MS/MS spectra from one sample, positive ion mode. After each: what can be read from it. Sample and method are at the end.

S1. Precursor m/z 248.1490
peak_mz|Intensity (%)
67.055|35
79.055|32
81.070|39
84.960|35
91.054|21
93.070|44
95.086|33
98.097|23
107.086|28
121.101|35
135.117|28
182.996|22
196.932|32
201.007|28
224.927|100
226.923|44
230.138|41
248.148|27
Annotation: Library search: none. No confident formula. Precursor loses H2O to 230.138. Low-mass fragments fit 107.086 C8H11+, 98.097 C6H12N+, 95.086 C7H11+, 93.070 C7H9+, 91.054 C7H7+, 81.070 C6H9+, 79.055 C6H7+, 67.055 C5H7+. RT 391 s.

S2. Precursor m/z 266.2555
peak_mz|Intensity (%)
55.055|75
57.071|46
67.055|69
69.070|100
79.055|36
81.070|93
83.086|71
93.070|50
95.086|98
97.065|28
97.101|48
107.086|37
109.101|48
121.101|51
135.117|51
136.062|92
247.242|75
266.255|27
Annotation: Composition C18H33O+; not identified further. The selected precursor is its M+1 isotope peak. RT 401 s.

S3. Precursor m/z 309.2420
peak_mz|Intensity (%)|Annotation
55.055|45|C4H7+
57.071|32|C4H9+
67.055|75|C5H7+
69.070|51|C5H9+
71.086|46|C5H11+
79.055|49|C6H7+
81.070|83|C6H9+
84.045|26|
91.055|25|C7H7+
93.070|50|C7H9+
95.086|66|C7H11+
99.081|31|C6H11O+
105.070|26|C8H9+
107.086|33|C8H11+
109.101|39|C8H13+
151.112|32|C10H15O+
179.143|27|C12H19O+
277.216|100|C18H29O2+ (CH4O lost)
Annotation: Tentatively the lipid FA 18:3;O methyl ester (C19H32O3, [M+H]+). RT 403 s.

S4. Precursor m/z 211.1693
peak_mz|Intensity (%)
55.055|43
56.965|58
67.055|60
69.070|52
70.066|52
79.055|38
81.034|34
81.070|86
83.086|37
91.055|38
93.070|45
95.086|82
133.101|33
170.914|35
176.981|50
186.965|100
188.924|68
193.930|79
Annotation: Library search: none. No confident formula. Low-mass fragments fit 95.086 C7H11+, 93.070 C7H9+, 83.086 C6H11+, 81.070 C6H9+, 81.034 C5H5O+, 79.055 C6H7+, 69.070 C5H9+, 67.055 C5H7+, 55.055 C4H7+. RT 408 s.

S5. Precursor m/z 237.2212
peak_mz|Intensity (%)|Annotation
55.055|42|C4H7+
55.935|76|
57.071|38|C4H9+
67.055|53|C5H7+
69.070|43|C5H9+
79.055|29|C6H7+
81.070|75|C6H9+
83.086|27|C6H11+
89.060|37|
93.070|33|C7H9+
95.086|56|C7H11+
109.101|32|C8H13+
172.952|27|
183.912|46|
192.065|32|
201.923|27|
213.922|100|
237.221|27|precursor
Annotation: Ion C16H29O+, likely [M+H]+ of C16H28O; structure open. RT 414 s.

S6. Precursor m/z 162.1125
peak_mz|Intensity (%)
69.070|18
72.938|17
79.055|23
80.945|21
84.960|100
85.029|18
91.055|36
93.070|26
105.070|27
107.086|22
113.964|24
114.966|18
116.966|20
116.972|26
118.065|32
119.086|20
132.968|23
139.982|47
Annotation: Tentative composition C7H16NO3+. This spectrum alone may not be enough to confirm it. Much of the strong signal is not assigned to this ion. RT 418 s.

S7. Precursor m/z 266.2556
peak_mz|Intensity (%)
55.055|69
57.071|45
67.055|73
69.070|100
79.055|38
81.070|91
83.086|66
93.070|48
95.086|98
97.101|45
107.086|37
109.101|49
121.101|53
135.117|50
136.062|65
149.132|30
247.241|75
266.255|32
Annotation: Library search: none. No confident formula. Low-mass fragments fit 57.071 C4H9+, 55.055 C4H7+. RT 423 s.

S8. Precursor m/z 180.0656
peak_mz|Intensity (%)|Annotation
55.019|41|C3H3O+
67.055|61|C5H7+
79.055|77|C6H7+
81.070|86|C6H9+ (C3HNO3 lost)
91.055|41|C7H7+ (C2H3NO3 lost)
93.070|33|C7H9+ (C2HNO3 lost)
95.086|52|
97.065|37|C6H9O+ (C3HNO2 lost)
108.045|94|C6H6NO+ (C3H4O2 lost)
111.968|100|
125.060|48|C7H9O2+ (C2HNO lost)
134.060|42|C8H8NO+ (CH2O2 lost)
135.044|50|C8H7O2+ (CH3NO lost)
152.070|65|C8H10NO2+ (CO lost)
163.039|43|C9H7O3+ (NH3 lost)
174.985|37|
178.086|32|
180.065|33|precursor
Annotation: Tentative composition C9H10NO3+. RT 424 s.
Possible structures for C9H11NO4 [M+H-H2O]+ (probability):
- dopa, NC(Cc1ccc(O)c(O)c1)C(=O)O 0.14
- not listed 0.86

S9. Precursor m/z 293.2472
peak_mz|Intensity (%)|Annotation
55.055|36|C4H7+
67.055|71|C5H7+
69.070|58|C5H9+
79.055|18|C6H7+
81.070|100|C6H9+
83.086|46|C6H11+
93.070|24|C7H9+
95.086|85|C7H11+
97.101|34|C7H13+
107.086|19|C8H11+
109.101|46|C8H13+
119.086|19|C9H11+
121.101|22|C9H13+
123.117|24|C9H15+
133.101|22|C10H13+
135.117|17|C10H15+
245.226|55|C18H29+ (CH4O2 lost)
263.236|60|C18H31O+ (CH2O lost)
Annotation: Tentatively the lipid FA 18:3 methyl ester (C19H32O2, [M+H]+). RT 426 s.

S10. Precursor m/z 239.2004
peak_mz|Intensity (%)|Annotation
55.055|53|C4H7+
57.071|56|C4H9+
67.055|65|C5H7+
69.070|59|C5H9+
71.086|40|C5H11+
72.938|32|
79.055|30|C6H7+
81.070|89|C6H9+
83.086|55|C6H11+
89.060|76|
93.070|39|C7H9+
95.086|100|C7H11+
97.101|29|C7H13+
109.101|43|C8H13+
133.086|32|
189.163|33|C14H21+ (CH6O2 lost)
209.985|29|
216.979|50|
Annotation: Ion C15H27O2+, likely [M+H]+ of C15H26O2; structure open. RT 427 s.

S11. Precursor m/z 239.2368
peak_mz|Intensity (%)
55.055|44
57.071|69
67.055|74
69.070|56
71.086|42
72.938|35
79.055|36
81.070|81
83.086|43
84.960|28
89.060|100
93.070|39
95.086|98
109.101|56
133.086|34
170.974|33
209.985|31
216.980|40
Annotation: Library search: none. No confident formula. Low-mass fragments fit 109.101 C8H13+, 95.086 C7H11+, 83.086 C6H11+, 81.070 C6H9+, 71.086 C5H11+, 69.070 C5H9+, 67.055 C5H7+, 57.071 C4H9+, 55.055 C4H7+. RT 432 s.

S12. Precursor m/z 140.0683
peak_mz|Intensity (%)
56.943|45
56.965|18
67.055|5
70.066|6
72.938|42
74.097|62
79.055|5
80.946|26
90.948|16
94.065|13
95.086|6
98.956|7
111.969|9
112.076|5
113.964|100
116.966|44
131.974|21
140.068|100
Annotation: Likely inorganic or metal-containing ion. This scan alone may not settle the call. RT 450 s.

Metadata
Species: Mus musculus
MS platform: Q Exactive Plus
Method: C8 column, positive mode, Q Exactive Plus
Health: acute Chagas disease
Strain: C3H/HeJ
Treatment: infected, vehicle (water)
Material: oesophagus
Time: 17 days after infection
Title: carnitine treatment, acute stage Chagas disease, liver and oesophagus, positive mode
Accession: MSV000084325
